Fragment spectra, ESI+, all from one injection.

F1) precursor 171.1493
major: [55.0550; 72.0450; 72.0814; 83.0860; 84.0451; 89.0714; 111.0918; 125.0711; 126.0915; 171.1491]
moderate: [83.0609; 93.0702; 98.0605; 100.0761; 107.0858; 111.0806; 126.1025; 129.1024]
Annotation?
C9H19N2O+; most likely C9H18N2O as [M+H]+. No structure assigned. Retention time: 2.7 min.
Assigned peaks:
  171.1491 C9H19N2O+ precursor
  129.1024 C6H13N2O+ (C3H6 lost)
  126.0915 C7H12NO+ (C2H7N lost)
  111.0918 C6H11N2+ (C3H8O lost)
  111.0806 C7H11O+ (C2H8N2 lost)
  107.0858 C8H11+ (CH8N2O lost)
  100.0761 C5H10NO+ (C4H9N lost)
  98.0605 C5H8NO+ (C4H11N lost)
  93.0702 C7H9+ (C2H10N2O lost)
  89.0714 C3H9N2O+ (C6H10 lost)
  84.0451 C4H6NO+ (C5H13N lost)
  83.0860 C6H11+ (C3H8N2O lost)
  83.0609 C4H7N2+ (C5H12O lost)
  72.0814 C4H10N+ (C5H9NO lost)
  72.0450 C3H6NO+ (C6H13N lost)
  55.0550 C4H7+

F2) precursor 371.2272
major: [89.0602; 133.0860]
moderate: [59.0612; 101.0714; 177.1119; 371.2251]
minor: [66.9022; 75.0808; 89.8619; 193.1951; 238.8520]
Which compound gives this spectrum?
[M+H]+ of C16H34O9, probably Octaethylene glycol, OCCOCCOCCOCCOCCOCCOCCOCCO. Retention time: 2.7 min.
Structure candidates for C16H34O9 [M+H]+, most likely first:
  Octaethylene glycol, OCCOCCOCCOCCOCCOCCOCCOCCO: 89%
  something else: 11%
Assigned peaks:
  371.2251 C16H35O9+ precursor
  193.1951 C14H25+
  177.1119 C8H17O4+
  133.0860 C6H13O3+
  89.0602 C4H9O2+
  75.0808 C4H11O+

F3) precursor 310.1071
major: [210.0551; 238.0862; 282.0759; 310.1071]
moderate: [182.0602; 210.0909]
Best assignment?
Ion formula probably C18H16NO4+. Retention time: 2.7 min.
Assigned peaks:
  310.1071 C18H16NO4+ precursor
  282.0759 C16H12NO4+ (C2H4 lost)
  238.0862 C15H12NO2+ (C3H4O2 lost)
  210.0909 C14H12NO+
  210.0551 C13H8NO2+
  182.0602 C12H8NO+

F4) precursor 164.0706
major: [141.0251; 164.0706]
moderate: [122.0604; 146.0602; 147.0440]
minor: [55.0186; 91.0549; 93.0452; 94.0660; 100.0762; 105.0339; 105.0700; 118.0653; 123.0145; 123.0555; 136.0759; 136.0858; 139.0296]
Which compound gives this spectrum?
C9H10NO2+; most likely C9H9NO2 as [M+H]+. No structure assigned. Retention time: 2.8 min.
Assigned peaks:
  164.0706 C9H10NO2+ precursor
  147.0440 C9H7O2+ (NH3 lost)
  146.0602 C9H8NO+ (H2O lost)
  136.0759 C8H10NO+ (CO lost)
  122.0604 C7H8NO+ (C2H2O lost)
  118.0653 C8H8N+ (CH2O2 lost)
  105.0700 C8H9+ (CHNO2 lost)
  105.0339 C7H5O+ (C2H5NO lost)
  94.0660 C6H8N+ (C3H2O2 lost)
  91.0549 C7H7+ (C2H3NO2 lost)
  55.0186 C3H3O+

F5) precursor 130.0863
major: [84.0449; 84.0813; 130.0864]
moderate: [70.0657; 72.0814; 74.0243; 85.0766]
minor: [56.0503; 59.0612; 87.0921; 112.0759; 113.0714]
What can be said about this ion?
Tentatively Pipecolic acid, O=C(O)C1CCCCN1 (C6H11NO2, [M+H]+). Class: Carboxylic acids and derivatives. Retention time: 2.8 min.
Structure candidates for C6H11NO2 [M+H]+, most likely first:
  Pipecolic acid, O=C(O)C1CCCCN1: 68%
  something else: 32%
Assigned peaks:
  130.0864 C6H12NO2+ precursor
  112.0759 C6H10NO+ (H2O lost)
  84.0813 C5H10N+ (CH2O2 lost)
  84.0449 C4H6NO+ (C2H6O lost)
  74.0243 C2H4NO2+ (C4H8 lost)
  72.0814 C4H10N+ (C2H2O2 lost)
  70.0657 C4H8N+ (C2H4O2 lost)

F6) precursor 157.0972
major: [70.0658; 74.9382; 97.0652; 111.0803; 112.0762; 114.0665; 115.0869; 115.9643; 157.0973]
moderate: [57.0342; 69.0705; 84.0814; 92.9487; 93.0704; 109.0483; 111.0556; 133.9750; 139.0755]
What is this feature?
C7H13N2O2+; most likely C7H12N2O2 as [M+H]+. No structure assigned. Retention time: 2.8 min.

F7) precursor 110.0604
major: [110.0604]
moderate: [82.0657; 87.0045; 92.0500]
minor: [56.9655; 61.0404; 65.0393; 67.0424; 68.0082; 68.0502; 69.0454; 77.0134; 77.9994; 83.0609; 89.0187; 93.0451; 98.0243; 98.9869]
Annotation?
Ion formula probably C6H8NO+. Retention time: 2.9 min.

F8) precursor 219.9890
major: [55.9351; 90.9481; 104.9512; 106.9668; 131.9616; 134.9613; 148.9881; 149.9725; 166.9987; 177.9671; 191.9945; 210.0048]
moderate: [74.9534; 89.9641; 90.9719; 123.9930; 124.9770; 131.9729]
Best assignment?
Likely inorganic or metal-containing ion. Retention time: 2.9 min.

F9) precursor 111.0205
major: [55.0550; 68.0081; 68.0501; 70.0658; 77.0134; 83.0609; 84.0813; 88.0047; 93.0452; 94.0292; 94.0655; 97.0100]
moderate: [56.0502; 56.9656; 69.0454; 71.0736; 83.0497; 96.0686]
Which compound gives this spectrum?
No formula scored well. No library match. Retention time: 2.9 min.

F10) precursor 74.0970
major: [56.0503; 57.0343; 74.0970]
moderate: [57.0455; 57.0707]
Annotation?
Ion formula probably C4H12N+. Retention time: 2.9 min.

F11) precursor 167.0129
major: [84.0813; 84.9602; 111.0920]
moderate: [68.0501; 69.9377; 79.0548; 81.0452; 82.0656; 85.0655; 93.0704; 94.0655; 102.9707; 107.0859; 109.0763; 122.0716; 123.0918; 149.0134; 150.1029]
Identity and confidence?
No formula scored well. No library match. Retention time: 2.9 min.

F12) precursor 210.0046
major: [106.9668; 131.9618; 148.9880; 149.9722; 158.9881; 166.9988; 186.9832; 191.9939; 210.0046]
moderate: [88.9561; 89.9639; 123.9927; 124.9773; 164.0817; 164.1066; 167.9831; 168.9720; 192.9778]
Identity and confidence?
Likely inorganic or metal-containing ion. Retention time: 3.0 min.

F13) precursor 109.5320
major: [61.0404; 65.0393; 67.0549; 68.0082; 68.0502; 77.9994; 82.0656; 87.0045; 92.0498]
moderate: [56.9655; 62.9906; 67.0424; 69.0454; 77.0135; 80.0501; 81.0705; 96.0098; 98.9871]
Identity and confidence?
No formula scored well. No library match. Retention time: 3.0 min.

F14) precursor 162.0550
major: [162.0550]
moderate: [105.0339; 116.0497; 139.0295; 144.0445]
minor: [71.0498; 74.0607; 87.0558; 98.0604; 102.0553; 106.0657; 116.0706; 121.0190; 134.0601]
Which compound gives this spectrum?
C9H8NO2+; most likely C9H7NO2 as [M+H]+. No structure assigned. Retention time: 3.0 min.
Assigned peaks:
  162.0550 C9H8NO2+ precursor
  144.0445 C9H6NO+ (H2O lost)
  134.0601 C8H8NO+ (CO lost)
  116.0497 C8H6N+ (CH2O2 lost)
  106.0657 C7H8N+ (C2O2 lost)
  105.0339 C7H5O+ (C2H3NO lost)

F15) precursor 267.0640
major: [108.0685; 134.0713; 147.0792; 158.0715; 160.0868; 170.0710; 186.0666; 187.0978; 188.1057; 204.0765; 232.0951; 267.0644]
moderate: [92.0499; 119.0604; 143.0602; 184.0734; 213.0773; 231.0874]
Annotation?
C11H12ClN4O2+; most likely C11H11ClN4O2 as [M+H]+. No structure assigned. Retention time: 3.0 min.
Assigned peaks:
  267.0644 C11H12ClN4O2+ precursor
  232.0951 C11H12N4O2+•
  231.0874 C11H11N4O2+ (HCl lost)
  213.0773 C11H9N4O+ (H3ClO lost)
  204.0765 C10H10N3O2+ (CH2ClN lost)
  188.1057 C10H12N4+•
  187.0978 C10H11N4+ (CHClO2 lost)
  186.0666 C10H8N3O+ (CH4ClNO lost)
  170.0710 C10H8N3+ (CH4ClNO2 lost)
  160.0868 C9H10N3+
  158.0715 C9H8N3+
  147.0792 C8H9N3+•
  143.0602 C9H7N2+
  134.0713 C7H8N3+
  119.0604 C7H7N2+
  108.0685 C6H8N2+•
  92.0499 C6H6N+

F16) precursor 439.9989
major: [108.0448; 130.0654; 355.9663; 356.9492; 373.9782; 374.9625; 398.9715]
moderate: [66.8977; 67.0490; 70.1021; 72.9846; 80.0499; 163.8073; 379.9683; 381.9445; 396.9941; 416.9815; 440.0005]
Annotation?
Likely inorganic or metal-containing ion. Retention time: 3.1 min.

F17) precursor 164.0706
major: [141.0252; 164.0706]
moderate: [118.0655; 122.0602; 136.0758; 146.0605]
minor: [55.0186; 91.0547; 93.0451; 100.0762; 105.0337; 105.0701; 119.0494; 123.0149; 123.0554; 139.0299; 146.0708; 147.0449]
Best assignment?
C9H10NO2+; most likely C9H9NO2 as [M+H]+. No structure assigned. Retention time: 3.1 min.
Assigned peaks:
  164.0706 C9H10NO2+ precursor
  147.0449 C9H7O2+ (NH3 lost)
  146.0605 C9H8NO+ (H2O lost)
  136.0758 C8H10NO+ (CO lost)
  122.0602 C7H8NO+ (C2H2O lost)
  119.0494 C8H7O+ (CH3NO lost)
  118.0655 C8H8N+ (CH2O2 lost)
  105.0701 C8H9+ (CHNO2 lost)
  105.0337 C7H5O+ (C2H5NO lost)
  91.0547 C7H7+ (C2H3NO2 lost)
  55.0186 C3H3O+

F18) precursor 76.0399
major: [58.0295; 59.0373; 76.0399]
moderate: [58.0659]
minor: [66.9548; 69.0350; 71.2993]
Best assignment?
C2H6NO2+; most likely C2H5NO2 as [M+H]+. No structure assigned. Retention time: 3.1 min.
Structure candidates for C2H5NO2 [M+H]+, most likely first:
  aci-nitroethane, CC=[N+]([O-])O: 22%
  Acetohydroxamic acid, CC(=O)NO: 11%
  N-hydroxy-N-methylformamide, CN(O)C=O: 4%
  N-methoxymethanimine oxide, C=[N+]([O-])OC: 3%
  something else: 60%
Assigned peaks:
  76.0399 C2H6NO2+ precursor
  58.0295 C2H4NO+ (H2O lost)

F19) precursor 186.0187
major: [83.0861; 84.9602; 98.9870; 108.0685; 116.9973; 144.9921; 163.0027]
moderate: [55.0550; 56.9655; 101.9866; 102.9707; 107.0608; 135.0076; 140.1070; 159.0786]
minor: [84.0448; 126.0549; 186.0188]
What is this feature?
Small ions: 107.0608 C6H7N2+. No formula scored well. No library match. Retention time: 3.1 min.

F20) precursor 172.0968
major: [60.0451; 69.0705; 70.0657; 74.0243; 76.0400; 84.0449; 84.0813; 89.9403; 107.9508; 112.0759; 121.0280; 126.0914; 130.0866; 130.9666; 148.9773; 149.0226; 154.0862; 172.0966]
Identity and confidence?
C8H14NO3+; most likely C8H13NO3 as [M+H]+. No structure assigned. Retention time: 3.1 min.
Assigned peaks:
  172.0966 C8H14NO3+ precursor
  154.0862 C8H12NO2+ (H2O lost)
  130.0866 C6H12NO2+ (C2H2O lost)
  126.0914 C7H12NO+ (CH2O2 lost)
  112.0759 C6H10NO+ (C2H4O2 lost)
  84.0813 C5H10N+ (C3H4O3 lost)
  84.0449 C4H6NO+ (C4H8O2 lost)
  76.0400 C2H6NO2+ (C6H8O lost)
  74.0243 C2H4NO2+ (C6H10O lost)
  70.0657 C4H8N+
  69.0705 C5H9+
  60.0451 C2H6NO+

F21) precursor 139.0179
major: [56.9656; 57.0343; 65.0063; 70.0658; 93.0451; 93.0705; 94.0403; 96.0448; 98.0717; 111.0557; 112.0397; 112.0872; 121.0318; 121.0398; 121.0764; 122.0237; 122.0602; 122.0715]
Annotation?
Small ions: 57.0343 C3H5O+. No formula scored well. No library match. Retention time: 3.2 min.

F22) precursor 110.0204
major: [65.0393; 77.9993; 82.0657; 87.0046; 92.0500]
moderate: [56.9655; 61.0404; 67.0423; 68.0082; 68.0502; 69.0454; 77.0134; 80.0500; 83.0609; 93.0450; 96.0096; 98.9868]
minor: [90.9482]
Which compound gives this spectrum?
Small ions: 65.0393 C5H5+. No formula scored well. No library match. Retention time: 3.2 min.

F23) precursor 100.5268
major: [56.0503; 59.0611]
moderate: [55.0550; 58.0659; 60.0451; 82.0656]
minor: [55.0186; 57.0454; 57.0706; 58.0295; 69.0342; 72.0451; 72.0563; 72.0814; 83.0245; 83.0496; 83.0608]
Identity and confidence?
No formula scored well. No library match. Retention time: 3.2 min.

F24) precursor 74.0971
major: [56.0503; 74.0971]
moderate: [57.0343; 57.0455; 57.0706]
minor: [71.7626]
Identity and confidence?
Ion formula probably C4H12N+. Retention time: 3.3 min.

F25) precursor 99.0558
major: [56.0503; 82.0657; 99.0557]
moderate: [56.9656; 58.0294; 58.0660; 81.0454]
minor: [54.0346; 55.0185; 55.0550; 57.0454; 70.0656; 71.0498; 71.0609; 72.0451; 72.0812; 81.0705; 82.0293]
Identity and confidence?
C4H7N2O+; most likely C4H6N2O as [M+H]+. No structure assigned. Retention time: 3.3 min.
Assigned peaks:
  99.0557 C4H7N2O+ precursor
  82.0293 C4H4NO+ (NH3 lost)
  81.0454 C4H5N2+ (H2O lost)
  72.0451 C3H6NO+ (HCN lost)
  71.0609 C3H7N2+ (CO lost)
  58.0294 C2H4NO+ (C2H3N lost)
  57.0454 C2H5N2+ (C2H2O lost)
  56.0503 C3H6N+ (HNCO lost)
  55.0185 C3H3O+ (CH4N2 lost)
  54.0346 C3H4N+ (CH3NO lost)

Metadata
Instrument: Q Exactive Plus
Preparation in this study: Compound spotted (50 uL, 10 uM), swabbed, extracted immediately in 50% ethanol; LC-MS on Q Exactive Plus, positive mode.
Run details: run type: standard; material: carnitine standard; method: positive mode, Q Exactive Plus
Study: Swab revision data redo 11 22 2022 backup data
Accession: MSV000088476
